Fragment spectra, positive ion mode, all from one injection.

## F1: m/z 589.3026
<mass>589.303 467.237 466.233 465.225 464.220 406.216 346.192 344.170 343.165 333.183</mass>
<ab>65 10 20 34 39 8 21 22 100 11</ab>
Tentatively C=CC1=C(C)C(CC2=NC(=Cc3[nH]c(CC4NC(=O)C(C)=C4CC)c(C)c3CCC(=O)O)C(CCC(=O)O)=C2C)NC1=O (C33H40N4O6, [M+H]+). Elutes at 4.1 min.
Peak formulas, by exact mass: m/z 343.165 C19H23N2O4+ | m/z 346.192 C22H24N3O+ | m/z 465.225 C28H33O6+ | m/z 466.233 C26H32N3O5+ | m/z 589.303 C33H41N4O6+ (precursor)
Candidates for C33H40N4O6 [M+H]+, with the chance of each: C=CC1=C(C)C(CC2=NC(=Cc3[nH]c(CC4NC(=O)C(C)=C4CC)c(C)c3CCC(=O)O)C(CCC(=O)O)=C2C)NC1=O, p=55% | not listed, p=45%

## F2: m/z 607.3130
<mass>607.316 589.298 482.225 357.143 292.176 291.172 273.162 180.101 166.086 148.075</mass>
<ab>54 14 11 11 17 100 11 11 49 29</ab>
Likely formula C33H42N4O7 ([M+H]+, ion C33H43N4O7+). Elutes at 4.1 min.
Peak formulas, by exact mass: m/z 148.075 C9H10NO+ | m/z 166.086 C9H12NO2+ | m/z 291.172 C16H23N2O3+ | m/z 482.225 C26H32N3O6+ | m/z 589.298 C33H41N4O6+ loss of H2O | m/z 607.316 C33H43N4O7+ (precursor)

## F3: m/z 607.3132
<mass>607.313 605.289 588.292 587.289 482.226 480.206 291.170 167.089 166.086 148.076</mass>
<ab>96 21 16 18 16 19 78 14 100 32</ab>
Ion formula probably C33H43N4O7+. Elutes at 4.1 min.
Peak formulas, by exact mass: m/z 148.076 C9H10NO+ | m/z 166.086 C9H12NO2+ | m/z 291.170 C16H23N2O3+ | m/z 482.226 C26H32N3O6+ | m/z 607.313 C33H43N4O7+ (precursor)

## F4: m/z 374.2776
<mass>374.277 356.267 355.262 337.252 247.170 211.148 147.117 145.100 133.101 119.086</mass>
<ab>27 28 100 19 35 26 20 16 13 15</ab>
Formula candidates: C22H36N3O2+, score 0.65; C20H37N3NaO2+, score 0.12. If right, neutral C22H35N3O2, [M+H]+. If C22H36N3O2+: peaks explained: 247.170 C16H23O2+, 211.148 C16H19+, 147.117 C11H15+, 145.100 C11H13+, 133.101 C10H13+, 119.086 C9H11+. Elutes at 4.2 min.

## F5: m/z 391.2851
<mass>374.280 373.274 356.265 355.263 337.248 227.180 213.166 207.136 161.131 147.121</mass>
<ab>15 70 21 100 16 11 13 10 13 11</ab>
Tentatively 3a,7k-chenodeoxy-cholic-acid, CC(CCC(=O)O)C1CCC2C3C(=O)CC4CC(O)CCC4(C)C3CCC12C or a related isomer (C24H38O4, [M+H]+). Class: Steroids and steroid derivatives. Elutes at 4.2 min.
Peak formulas, by exact mass: m/z 227.180 C17H23+ | m/z 355.263 C24H35O2+ loss of 2 H2O | m/z 373.274 C24H37O3+ loss of H2O
Candidates, with the chance of each: 3a,7k-chenodeoxy-cholic-acid, CC(CCC(=O)O)C1CCC2C3C(=O)CC4CC(O)CCC4(C)C3CCC12C as [M+H]+, p=29% | 3beta-Hydroxy-11-oxo-5beta-cholan-24-oic Acid, CC(CCC(=O)O)C1CCC2C3CCC4CC(O)CCC4(C)C3C(=O)CC12C as [M+H]+, p=9% | CC(CCC(=O)O)C1CCC2C3CC(=O)C4CC(O)CCC4(C)C3CCC12C as [M+H]+, p=8% | 6a,12a-Dihydroxylithocholic acid, CC(CCC(=O)O)C1CCC2C3CC(O)C4CC(O)CCC4(C)C3CC(O)C12C as [M+H-H2O]+, p=5% | CC(CCC(=O)O)C1CCC2C3CCC4CCCCC4(C)C3C(=O)C(O)C12C as [M+H]+, p=3% | not listed, p=46%

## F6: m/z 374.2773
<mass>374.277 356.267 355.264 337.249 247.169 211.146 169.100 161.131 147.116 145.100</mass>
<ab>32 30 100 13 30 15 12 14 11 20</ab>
No annotation. Elutes at 4.2 min.

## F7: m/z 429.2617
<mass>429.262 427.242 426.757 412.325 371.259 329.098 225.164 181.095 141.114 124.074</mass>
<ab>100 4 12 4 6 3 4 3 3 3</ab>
Ion formula probably C24H38NaO5+. This scan alone may not settle the call. Elutes at 4.2 min.

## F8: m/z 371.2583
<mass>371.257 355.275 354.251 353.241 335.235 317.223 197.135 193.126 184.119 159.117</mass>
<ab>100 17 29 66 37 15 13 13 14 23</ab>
Ion formula probably C24H35O3+. Possibly formed in the source. Elutes at 4.2 min.

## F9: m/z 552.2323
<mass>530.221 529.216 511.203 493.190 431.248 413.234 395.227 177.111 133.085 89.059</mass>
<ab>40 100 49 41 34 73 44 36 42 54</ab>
Fragments with one fitting formula: 89.059 C4H9O2+. Elutes at 4.4 min.

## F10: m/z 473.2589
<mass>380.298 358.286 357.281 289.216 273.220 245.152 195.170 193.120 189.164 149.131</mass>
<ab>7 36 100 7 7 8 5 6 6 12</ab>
Likely formula C24H40O7S ([M+H]+, ion C24H41O7S+). Elutes at 4.4 min.
Peak formulas, by exact mass: m/z 149.131 C11H17+ | m/z 189.164 C14H21+ | m/z 245.152 C16H21O2+ | m/z 273.220 C19H29O+ | m/z 289.216 C19H29O2+ | m/z 357.281 C21H41O2S+

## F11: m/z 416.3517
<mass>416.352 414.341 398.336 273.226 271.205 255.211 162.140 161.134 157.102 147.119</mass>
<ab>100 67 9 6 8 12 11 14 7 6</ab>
The ion is C27H46NO2+. Elutes at 4.4 min.

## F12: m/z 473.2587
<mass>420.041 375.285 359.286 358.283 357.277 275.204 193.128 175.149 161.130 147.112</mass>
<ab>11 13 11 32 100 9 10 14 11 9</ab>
The ion is C24H41O7S+. This scan alone may not settle the call. Some main peaks are unassigned, so the spectrum may be mixed. Elutes at 4.4 min.

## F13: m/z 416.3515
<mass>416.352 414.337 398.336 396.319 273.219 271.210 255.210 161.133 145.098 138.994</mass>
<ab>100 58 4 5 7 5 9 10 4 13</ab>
The ion is C27H46NO2+. Elutes at 4.4 min.

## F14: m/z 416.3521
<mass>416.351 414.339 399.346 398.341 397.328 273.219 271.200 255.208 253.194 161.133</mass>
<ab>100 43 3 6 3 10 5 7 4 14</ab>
The ion is C27H46NO2+. Elutes at 4.4 min.

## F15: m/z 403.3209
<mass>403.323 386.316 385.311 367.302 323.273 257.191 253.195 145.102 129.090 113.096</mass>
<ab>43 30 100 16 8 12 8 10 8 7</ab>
The ion is C26H43O3+. This scan alone may not settle the call. Elutes at 4.5 min.
Peak formulas, by exact mass: m/z 113.096 C7H13O+ | m/z 129.090 C7H13O2+ | m/z 145.102 C11H13+ | m/z 257.191 C18H25O+ | m/z 323.273 C24H35+ loss of C2H8O3 | m/z 367.302 C26H39O+ loss of 2 H2O | m/z 385.311 C26H41O2+ loss of H2O | m/z 403.323 C26H43O3+ (precursor)

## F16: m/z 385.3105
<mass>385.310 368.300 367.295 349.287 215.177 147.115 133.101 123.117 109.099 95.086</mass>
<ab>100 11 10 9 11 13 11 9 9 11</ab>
The ion is C26H41O2+. Elutes at 4.5 min.

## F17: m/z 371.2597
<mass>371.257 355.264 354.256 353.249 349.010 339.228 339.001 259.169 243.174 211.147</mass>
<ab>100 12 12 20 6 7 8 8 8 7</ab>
The ion is C24H35O3+. Possibly formed in the source. Elutes at 4.5 min.

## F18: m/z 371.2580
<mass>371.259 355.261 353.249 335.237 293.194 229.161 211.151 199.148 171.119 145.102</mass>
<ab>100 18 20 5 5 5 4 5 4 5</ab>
The ion is C24H35O3+. Possibly formed in the source. Elutes at 4.5 min.

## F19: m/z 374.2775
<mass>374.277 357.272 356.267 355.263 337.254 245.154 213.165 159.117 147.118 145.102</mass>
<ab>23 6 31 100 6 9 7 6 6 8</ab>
Formula candidates: C22H36N3O2+, score 0.68. If right, neutral C22H35N3O2, [M+H]+. If C22H36N3O2+: main product ions: 245.154 C16H21O2+, 213.165 C16H21+, 159.117 C12H15+, 147.118 C11H15+, 145.102 C11H13+. Elutes at 4.5 min.

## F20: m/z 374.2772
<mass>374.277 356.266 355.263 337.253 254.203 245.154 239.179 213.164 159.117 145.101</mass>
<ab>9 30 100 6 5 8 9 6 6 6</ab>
Fragments with one fitting formula: 159.117 C12H15+, 145.101 C11H13+. Elutes at 4.5 min.

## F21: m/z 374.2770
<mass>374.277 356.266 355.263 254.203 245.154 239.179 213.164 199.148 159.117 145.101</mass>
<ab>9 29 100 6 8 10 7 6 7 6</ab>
Fragments with one fitting formula: 159.117 C12H15+, 145.101 C11H13+. Elutes at 4.5 min.

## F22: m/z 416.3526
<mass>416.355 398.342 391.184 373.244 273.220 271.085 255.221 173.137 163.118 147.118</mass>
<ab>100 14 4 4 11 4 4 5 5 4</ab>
Tentatively Tomatidine, CC1CCC2(NC1)OC1CC3C4CCC5CC(O)CCC5(C)C4CCC3(C)C1C2C (C27H45NO2, [M+H]+). Elutes at 4.7 min.

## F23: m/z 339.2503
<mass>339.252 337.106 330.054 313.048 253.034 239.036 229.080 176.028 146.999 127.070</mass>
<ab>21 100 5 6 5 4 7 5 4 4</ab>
Ion formula probably C18H36NaO4+. This scan alone may not settle the call. Some main peaks are unassigned, so the spectrum may be mixed. Elutes at 4.7 min.

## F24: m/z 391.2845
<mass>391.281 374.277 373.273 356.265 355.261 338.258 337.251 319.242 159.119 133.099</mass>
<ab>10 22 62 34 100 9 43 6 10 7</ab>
Likely cholic acid, CC(CCC(=O)O)C1CCC2C3C(O)CC4CC(O)CCC4(C)C3CC(O)C12C or a close isomer (C24H40O5, [M+H-H2O]+). Class: Steroids and steroid derivatives. Elutes at 4.9 min.
Peak formulas, by exact mass: m/z 319.242 C24H31+ loss of H8O4 | m/z 337.251 C24H33O+ loss of 3 H2O | m/z 355.261 C24H35O2+ loss of 2 H2O | m/z 373.273 C24H37O3+ loss of H2O | m/z 391.281 C24H39O4+ (precursor)
Candidates, with the chance of each: cholic acid, CC(CCC(=O)O)C1CCC2C3C(O)CC4CC(O)CCC4(C)C3CC(O)C12C as [M+H-H2O]+, p=35% | CC(CCC(=O)O)C1CCC2C3CCC4CC(O)CCC4(C)C34OC4CC12C as [M+H]+, p=4% | 3beta-Hydroxy-11-oxo-5beta-cholan-24-oic Acid, CC(CCC(=O)O)C1CCC2C3CCC4CC(O)CCC4(C)C3C(=O)CC12C as [M+H]+, p=4% | CC(CCC(=O)O)C1CCC2C3C(O)CC4CC(O)CCC4(C)C3C(O)CC12C as [M+H-H2O]+, p=4% | 3alpha,12alpha,15alpha-Trihydroxy-5beta-cholan-24-oic Acid, CC(CCC(=O)O)C1CC(O)C2C3CCC4CC(O)CCC4(C)C3CC(O)C12C as [M+H-H2O]+, p=4% | not listed, p=49%

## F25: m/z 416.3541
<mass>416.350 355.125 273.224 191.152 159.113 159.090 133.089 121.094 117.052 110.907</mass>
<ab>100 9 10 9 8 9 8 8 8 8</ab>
Ion formula probably C27H46NO2+. Elutes at 5.0 min.

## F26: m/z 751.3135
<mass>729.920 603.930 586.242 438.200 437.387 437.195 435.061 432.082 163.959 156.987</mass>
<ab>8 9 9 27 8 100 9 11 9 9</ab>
Formula candidates: C40H51N2O8S2+, score 0.09. Elutes at 5.1 min.

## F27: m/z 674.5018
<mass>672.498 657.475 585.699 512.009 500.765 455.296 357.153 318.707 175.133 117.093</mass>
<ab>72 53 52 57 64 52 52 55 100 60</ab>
Ion formula probably C33H72NO12+. This scan alone may not settle the call. Some main peaks are unassigned, so the spectrum may be mixed. Elutes at 5.2 min.

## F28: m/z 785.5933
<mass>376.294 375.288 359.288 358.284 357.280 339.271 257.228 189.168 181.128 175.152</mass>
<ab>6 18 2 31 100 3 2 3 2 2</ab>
The ion is C48H81O8+. Class: Steroids and steroid derivatives. This scan alone may not settle the call. Elutes at 5.2 min.
Peak formulas, by exact mass: m/z 357.280 C24H37O2+ | m/z 375.288 C24H39O3+

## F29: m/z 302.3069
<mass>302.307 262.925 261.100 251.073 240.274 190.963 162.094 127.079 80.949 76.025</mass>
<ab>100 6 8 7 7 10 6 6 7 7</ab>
Ion formula probably C18H40NO2+. This scan alone may not settle the call. Elutes at 5.2 min.

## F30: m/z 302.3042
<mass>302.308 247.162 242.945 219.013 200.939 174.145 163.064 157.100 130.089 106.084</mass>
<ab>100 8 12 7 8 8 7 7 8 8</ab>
The ion is C18H40NO2+. This scan alone may not settle the call. Elutes at 5.2 min.

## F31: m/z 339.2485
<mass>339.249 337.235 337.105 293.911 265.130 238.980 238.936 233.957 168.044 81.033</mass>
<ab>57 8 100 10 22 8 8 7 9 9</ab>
Ion formula probably C18H36NaO4+. This scan alone may not settle the call. Some main peaks are unassigned, so the spectrum may be mixed. Elutes at 5.3 min.

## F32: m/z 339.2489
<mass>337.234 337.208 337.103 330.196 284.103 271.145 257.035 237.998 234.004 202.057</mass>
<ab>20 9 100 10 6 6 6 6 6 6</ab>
Ion formula probably C18H36NaO4+. This scan alone may not settle the call. Some main peaks are unassigned, so the spectrum may be mixed. Elutes at 5.4 min.

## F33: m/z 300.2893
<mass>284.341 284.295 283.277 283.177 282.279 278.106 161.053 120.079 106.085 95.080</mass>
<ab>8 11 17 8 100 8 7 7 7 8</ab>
Likely formula C18H37NO2 ([M+H]+, ion C18H38NO2+). Elutes at 5.4 min.
Peak formulas, by exact mass: m/z 106.085 C4H12NO2+ | m/z 282.279 C18H36NO+ loss of H2O

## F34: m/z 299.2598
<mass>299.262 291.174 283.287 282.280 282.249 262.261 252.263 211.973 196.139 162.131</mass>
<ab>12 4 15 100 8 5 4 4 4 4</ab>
Ion formula probably C18H35O3+. This scan alone may not settle the call. Some main peaks are unassigned, so the spectrum may be mixed. Elutes at 5.5 min.

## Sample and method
Source: Homo sapiens
Instrument: impact
Method: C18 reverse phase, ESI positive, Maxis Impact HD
Clinical group: healthy
Material: feces
Time: day 6
Extract: ethanol-water (9:1)
Project: Malawi Legume Study
Keywords: Stool, metabolomics
Accession: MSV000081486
